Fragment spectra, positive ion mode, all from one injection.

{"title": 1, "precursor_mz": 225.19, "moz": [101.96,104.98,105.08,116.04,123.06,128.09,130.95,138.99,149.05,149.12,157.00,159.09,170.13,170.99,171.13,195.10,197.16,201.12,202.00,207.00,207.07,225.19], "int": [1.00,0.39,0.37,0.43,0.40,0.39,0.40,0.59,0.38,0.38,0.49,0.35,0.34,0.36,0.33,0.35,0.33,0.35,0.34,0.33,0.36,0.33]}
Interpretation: Ion formula probably C14H25O2+. Another ion of the same compound would help confirm this. Eluted at 322 s.

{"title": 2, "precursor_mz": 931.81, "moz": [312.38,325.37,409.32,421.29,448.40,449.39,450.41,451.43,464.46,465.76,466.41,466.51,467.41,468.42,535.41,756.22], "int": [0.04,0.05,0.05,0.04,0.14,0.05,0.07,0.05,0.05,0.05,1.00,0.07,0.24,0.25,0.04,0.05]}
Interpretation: Ion formula probably C62H107O5+. Eluted at 430 s.

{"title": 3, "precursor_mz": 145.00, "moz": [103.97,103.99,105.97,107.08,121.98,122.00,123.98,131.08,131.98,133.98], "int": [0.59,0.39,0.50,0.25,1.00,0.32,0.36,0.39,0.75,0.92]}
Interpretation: Reads as inorganic or metal-containing ion. Confidence 0.80. Eluted at 565 s.

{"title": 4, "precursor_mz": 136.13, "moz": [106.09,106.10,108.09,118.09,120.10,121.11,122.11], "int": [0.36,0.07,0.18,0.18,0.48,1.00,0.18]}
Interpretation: Ion formula probably C6H18NO2+. Eluted at 606 s.

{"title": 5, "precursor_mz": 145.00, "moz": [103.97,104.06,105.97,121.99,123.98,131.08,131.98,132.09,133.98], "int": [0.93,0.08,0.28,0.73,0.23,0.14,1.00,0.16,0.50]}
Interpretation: Reads as inorganic or metal-containing ion. Confidence 0.80. Eluted at 724 s.

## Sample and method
The study covers: Acropora, Porites
Mass spectrometer: maXis
Setting: Malden island
Method: maXis qTOF positive mode
Transect sample: C
Material: coral or algae tissue disc
Extract: 70% methanol
Title: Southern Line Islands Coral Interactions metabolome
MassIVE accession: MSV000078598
